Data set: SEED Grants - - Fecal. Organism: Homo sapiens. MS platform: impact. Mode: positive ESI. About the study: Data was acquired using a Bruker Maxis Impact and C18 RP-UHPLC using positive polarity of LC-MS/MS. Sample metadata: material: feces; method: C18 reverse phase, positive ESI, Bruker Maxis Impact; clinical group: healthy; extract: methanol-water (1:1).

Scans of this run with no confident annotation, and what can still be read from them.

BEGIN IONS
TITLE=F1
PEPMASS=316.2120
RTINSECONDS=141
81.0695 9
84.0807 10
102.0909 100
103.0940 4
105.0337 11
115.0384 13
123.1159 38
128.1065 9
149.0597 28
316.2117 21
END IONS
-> C16H30NO5+; most likely C16H29NO5 as [M+H]+. No structure assigned.
Fragment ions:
- 81.0695 = C6H9+
- 84.0807 = C5H10N+
- 102.0909 = C5H12NO+
- 105.0337 = C7H5O+
- 115.0384 = C5H7O3+
- 123.1159 = C9H15+
- 128.1065 = C7H14NO+
- 149.0597 = C9H9O2+
- 316.2117 = C16H30NO5+ (precursor)
Structure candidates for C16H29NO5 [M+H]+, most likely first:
- COC(=O)CCC(=O)OCCN1C(C)(C)CC(O)CC1(C)C: 21%
- COC(=O)CCC(=O)OC1CC(C)(C)N(CCO)C(C)(C)C1 (in silico): 6%
- not listed: 73%

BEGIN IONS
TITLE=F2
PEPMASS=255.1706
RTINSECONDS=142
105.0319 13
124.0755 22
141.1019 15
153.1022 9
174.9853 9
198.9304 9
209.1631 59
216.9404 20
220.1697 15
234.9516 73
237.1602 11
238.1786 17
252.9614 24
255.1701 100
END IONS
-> Ion formula probably C13H23N2O3+.

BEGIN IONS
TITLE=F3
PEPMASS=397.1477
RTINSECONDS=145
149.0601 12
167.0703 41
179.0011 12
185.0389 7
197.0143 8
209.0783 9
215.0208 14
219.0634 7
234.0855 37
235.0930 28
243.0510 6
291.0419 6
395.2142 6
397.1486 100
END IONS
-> C17H26NaO9+; most likely C17H26O9 as [M+Na]+. No structure assigned.
Fragment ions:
- 149.0601 = C9H9O2+
- 167.0703 = C9H11O3+
- 209.0783 = C9H14NaO4+
- 219.0634 = C10H12NaO4+
- 235.0930 = C11H16NaO4+
- 243.0510 = C10H11O7+
- 397.1486 = C17H26NaO9+ (precursor)

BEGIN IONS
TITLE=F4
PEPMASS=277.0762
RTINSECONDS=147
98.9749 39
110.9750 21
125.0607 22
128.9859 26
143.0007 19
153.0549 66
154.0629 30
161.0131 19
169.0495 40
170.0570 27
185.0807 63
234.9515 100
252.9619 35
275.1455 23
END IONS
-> The ion is C12H13N4O2S+. This scan alone may not settle the call. Some main peaks are unassigned, so the spectrum may be mixed.

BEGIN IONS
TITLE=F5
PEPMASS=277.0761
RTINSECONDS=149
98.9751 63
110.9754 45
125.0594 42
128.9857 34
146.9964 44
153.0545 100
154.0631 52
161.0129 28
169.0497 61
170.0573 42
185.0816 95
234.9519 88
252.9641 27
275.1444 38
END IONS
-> The ion is C12H13N4O2S+. This scan alone may not settle the call.

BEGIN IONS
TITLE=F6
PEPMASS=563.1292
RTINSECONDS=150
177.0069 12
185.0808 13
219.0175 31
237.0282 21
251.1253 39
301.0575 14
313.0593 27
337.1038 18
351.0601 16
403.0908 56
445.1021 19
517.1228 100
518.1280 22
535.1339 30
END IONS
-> Ranked ion formulas (unconfirmed): C19H33O15P2+, score 0.19. Neutral losses: CO to 535.1339, CH2O2 to 517.1228.

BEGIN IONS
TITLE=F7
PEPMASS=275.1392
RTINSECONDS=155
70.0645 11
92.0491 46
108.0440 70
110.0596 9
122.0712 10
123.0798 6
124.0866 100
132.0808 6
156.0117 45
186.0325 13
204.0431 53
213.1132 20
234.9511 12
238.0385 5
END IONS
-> Fragments with one fitting formula: 132.0808 C9H10N+, 92.0491 C6H6N+, 70.0645 C4H8N+.

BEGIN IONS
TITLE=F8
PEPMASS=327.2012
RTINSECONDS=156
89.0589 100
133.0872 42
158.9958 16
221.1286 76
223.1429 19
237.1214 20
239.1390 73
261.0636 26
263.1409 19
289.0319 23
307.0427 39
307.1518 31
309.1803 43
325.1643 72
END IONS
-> [M+H]+ of C14H30O8; best candidate, uncertain: heptaethylene glycol, OCCOCCOCCOCCOCCOCCOCCO. Some main peaks are unassigned, so the spectrum may be mixed.

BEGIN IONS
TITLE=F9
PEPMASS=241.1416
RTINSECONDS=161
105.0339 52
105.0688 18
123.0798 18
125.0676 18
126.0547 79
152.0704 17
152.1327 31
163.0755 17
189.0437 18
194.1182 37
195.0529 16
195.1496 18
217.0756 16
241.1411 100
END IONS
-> Ion formula probably C13H21O4+. The call may need more than this one scan. Some main peaks are unassigned, so the spectrum may be mixed.

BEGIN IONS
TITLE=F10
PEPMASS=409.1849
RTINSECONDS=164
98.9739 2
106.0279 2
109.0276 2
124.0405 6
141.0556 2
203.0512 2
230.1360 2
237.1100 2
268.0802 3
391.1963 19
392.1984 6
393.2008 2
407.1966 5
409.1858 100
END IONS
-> Ion formula probably C19H30NaO8+. This scan alone may not settle the call.

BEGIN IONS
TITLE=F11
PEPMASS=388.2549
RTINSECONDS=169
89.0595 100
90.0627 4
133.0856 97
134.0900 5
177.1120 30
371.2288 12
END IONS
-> [M+NH4]+ of C16H34O9, probably Octaethylene glycol, OCCOCCOCCOCCOCCOCCOCCOCCO.
Fragment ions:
- 89.0595 = C4H9O2+ (piece *CCOCCO)
- 133.0856 = C6H13O3+ (piece *CCOCCOCCO)
- 177.1120 = C8H17O4+ (piece *CCOCCOCCOCCO)
- 371.2288 = C16H35O9+ (NH3 lost)
Structure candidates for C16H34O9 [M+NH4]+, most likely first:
- Octaethylene glycol, OCCOCCOCCOCCOCCOCCOCCOCCO: 90%
- not listed: 10%

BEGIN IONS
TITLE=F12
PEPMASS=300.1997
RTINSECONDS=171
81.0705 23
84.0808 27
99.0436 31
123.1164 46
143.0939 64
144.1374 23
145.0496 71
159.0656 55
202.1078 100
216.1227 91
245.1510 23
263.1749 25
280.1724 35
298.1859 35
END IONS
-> Ion formula probably C12H30NO7+. The call may need more than this one scan.
Fragment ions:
- 81.0705 = C6H9+
- 99.0436 = C5H7O2+
- 123.1164 = C9H15+
- 145.0496 = C6H9O4+
- 159.0656 = C7H11O4+
- 202.1078 = C9H16NO4+ (C3H14O3 lost)
- 216.1227 = C10H18NO4+ (C2H12O3 lost)

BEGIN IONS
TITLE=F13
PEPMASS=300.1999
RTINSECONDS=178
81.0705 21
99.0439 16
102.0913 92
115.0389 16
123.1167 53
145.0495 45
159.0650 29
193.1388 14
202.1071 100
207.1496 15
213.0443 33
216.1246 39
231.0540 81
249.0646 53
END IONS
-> Likely magnesium adduct ion: MgC12H31NO4Na+.

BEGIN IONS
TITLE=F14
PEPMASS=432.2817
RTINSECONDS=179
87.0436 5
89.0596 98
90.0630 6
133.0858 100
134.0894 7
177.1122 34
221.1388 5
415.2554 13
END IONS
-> [M+NH4]+ of C18H38O10, probably Nonaethylene glycol, OCCOCCOCCOCCOCCOCCOCCOCCOCCO.
Fragment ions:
- 87.0436 = C4H7O2+
- 89.0596 = C4H9O2+ (piece *CCOCCO)
- 133.0858 = C6H13O3+ (piece *CCOCCOCCO)
- 177.1122 = C8H17O4+ (piece *CCOCCOCCOCCO)
- 221.1388 = C10H21O5+ (piece *CCOCCOCCOCCOCCO)
- 415.2554 = C18H39O10+ (NH3 lost)
Structure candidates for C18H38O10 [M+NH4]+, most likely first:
- Nonaethylene glycol, OCCOCCOCCOCCOCCOCCOCCOCCOCCO: 87%
- not listed: 13%

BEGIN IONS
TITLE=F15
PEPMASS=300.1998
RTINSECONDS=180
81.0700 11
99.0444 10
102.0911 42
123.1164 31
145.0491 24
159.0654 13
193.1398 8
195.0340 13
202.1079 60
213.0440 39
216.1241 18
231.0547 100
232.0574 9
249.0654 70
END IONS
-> Fragments with one fitting formula: 123.1164 C9H15+, 81.0700 C6H9+.

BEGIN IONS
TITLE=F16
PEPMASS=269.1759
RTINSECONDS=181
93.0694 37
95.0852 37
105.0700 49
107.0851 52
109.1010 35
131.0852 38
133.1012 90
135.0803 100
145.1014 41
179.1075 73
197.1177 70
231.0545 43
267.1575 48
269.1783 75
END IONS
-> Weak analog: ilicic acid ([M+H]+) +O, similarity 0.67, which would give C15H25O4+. Ranked ion formulas (unconfirmed): C15H25O4+, score 0.54. If right, neutral C15H24O4, [M+H]+. Under C15H25O4+: fragment formulas: 197.1177 C11H17O3+, 179.1075 C11H15O2+, 145.1014 C11H13+, 135.0803 C9H11O+, 133.1012 C10H13+, 131.0852 C10H11+, 109.1010 C8H13+, 107.0851 C8H11+, 105.0700 C8H9+, 95.0852 C7H11+, 93.0694 C7H9+.

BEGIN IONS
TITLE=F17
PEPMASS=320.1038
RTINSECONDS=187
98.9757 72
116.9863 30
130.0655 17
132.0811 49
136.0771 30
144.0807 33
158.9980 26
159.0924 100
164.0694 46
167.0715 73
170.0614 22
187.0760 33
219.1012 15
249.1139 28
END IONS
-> Fragments with one fitting formula: 144.0807 C10H10N+, 132.0811 C9H10N+, 130.0655 C9H8N+. Commonly read as 130.0655 (indole methylene), though other structures fit.

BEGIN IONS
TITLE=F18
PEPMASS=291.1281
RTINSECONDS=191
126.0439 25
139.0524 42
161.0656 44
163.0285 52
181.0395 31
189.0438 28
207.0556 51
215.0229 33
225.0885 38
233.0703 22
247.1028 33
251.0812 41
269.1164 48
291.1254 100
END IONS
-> No annotation.

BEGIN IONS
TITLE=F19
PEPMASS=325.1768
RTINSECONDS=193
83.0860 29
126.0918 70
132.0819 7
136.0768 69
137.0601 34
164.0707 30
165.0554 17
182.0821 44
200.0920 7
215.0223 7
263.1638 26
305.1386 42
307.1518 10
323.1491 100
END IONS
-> Ion formula probably C16H25N2O5+. The call may need more than this one scan.
Fragment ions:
- 83.0860 = C6H11+
- 126.0918 = C7H12NO+
- 136.0768 = C8H10NO+
- 137.0601 = C8H9O2+
- 164.0707 = C9H10NO2+
- 165.0554 = C9H9O3+
- 182.0821 = C9H12NO3+
- 200.0920 = C9H14NO4+

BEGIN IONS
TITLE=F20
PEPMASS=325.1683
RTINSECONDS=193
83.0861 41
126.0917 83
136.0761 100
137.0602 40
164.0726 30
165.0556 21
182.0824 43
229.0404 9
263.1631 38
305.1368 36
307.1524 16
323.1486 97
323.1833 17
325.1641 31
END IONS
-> Fragments with one fitting formula: 83.0861 C6H11+.

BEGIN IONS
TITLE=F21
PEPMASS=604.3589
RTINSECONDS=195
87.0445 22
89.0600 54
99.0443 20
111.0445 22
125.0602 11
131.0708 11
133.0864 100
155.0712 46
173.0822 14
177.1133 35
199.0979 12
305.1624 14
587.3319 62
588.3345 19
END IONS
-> The ion is C26H54NO14+. This scan alone may not settle the call.
Fragment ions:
- 87.0445 = C4H7O2+
- 89.0600 = C4H9O2+
- 99.0443 = C5H7O2+
- 111.0445 = C6H7O2+
- 125.0602 = C7H9O2+
- 131.0708 = C6H11O3+
- 133.0864 = C6H13O3+
- 155.0712 = C8H11O3+

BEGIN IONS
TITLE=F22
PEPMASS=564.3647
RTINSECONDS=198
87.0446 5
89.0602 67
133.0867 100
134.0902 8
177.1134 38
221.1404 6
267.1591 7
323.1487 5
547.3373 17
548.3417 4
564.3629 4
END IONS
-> Ranked ion formulas (unconfirmed): C30H50N3O7+, score 0.68. Under C30H50N3O7+: peaks explained: 547.3373 C30H47N2O7+, 323.1487 C17H23O6+, 267.1591 C15H23O4+, 87.0446 C4H7O2+. Neutral losses: NH3 to 547.3373.

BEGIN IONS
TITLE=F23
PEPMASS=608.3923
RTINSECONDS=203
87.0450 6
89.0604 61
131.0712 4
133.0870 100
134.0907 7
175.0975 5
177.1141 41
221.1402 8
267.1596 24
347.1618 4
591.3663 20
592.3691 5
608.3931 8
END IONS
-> Neutral losses: NH3 to 591.3663. Fragments with one fitting formula: 89.0604 C4H9O2+, 87.0450 C4H7O2+. Commonly read as 89.0604 (polyethylene glycol unit), though other structures fit.

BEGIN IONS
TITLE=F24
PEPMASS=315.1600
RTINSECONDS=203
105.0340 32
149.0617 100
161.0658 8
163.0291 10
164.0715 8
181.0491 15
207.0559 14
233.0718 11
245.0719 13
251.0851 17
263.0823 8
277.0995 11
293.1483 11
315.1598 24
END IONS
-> Ion formula probably C19H23O4+. Some main peaks are unassigned, so the spectrum may be mixed.

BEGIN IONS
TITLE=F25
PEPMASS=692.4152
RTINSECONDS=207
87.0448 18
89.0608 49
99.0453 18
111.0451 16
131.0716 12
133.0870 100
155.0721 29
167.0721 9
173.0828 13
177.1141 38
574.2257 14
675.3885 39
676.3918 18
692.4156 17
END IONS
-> Neutral losses: NH3 to 675.3885. Fragments with one fitting formula: 111.0451 C6H7O2+, 89.0608 C4H9O2+, 87.0448 C4H7O2+. Commonly read as 89.0608 (polyethylene glycol unit), though other structures fit.

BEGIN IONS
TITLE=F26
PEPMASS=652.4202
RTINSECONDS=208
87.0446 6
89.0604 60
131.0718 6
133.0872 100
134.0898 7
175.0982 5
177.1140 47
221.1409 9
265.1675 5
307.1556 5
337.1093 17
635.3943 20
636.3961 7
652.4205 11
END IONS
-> Neutral losses: NH3 to 635.3943. Fragments with one fitting formula: 89.0604 C4H9O2+, 87.0446 C4H7O2+. Commonly read as 89.0604 (polyethylene glycol unit), though other structures fit.

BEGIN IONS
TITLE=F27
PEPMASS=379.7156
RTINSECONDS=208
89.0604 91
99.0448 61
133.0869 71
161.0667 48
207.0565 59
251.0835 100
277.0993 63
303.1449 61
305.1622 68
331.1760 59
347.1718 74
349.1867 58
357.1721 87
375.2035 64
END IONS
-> Fragments with one fitting formula: 99.0448 C5H7O2+, 89.0604 C4H9O2+. Commonly read as 89.0604 (polyethylene glycol unit), though other structures fit.

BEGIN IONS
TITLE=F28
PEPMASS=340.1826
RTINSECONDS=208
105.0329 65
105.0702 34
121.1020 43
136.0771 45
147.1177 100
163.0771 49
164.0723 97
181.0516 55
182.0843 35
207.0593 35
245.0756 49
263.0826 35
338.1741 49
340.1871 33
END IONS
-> Fragments with one fitting formula: 147.1177 C11H15+, 121.1020 C9H13+, 105.0702 C8H9+.

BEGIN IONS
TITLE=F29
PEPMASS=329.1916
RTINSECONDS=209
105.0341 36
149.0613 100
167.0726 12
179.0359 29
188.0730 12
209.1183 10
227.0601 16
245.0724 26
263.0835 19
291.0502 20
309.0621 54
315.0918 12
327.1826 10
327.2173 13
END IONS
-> Unknown.
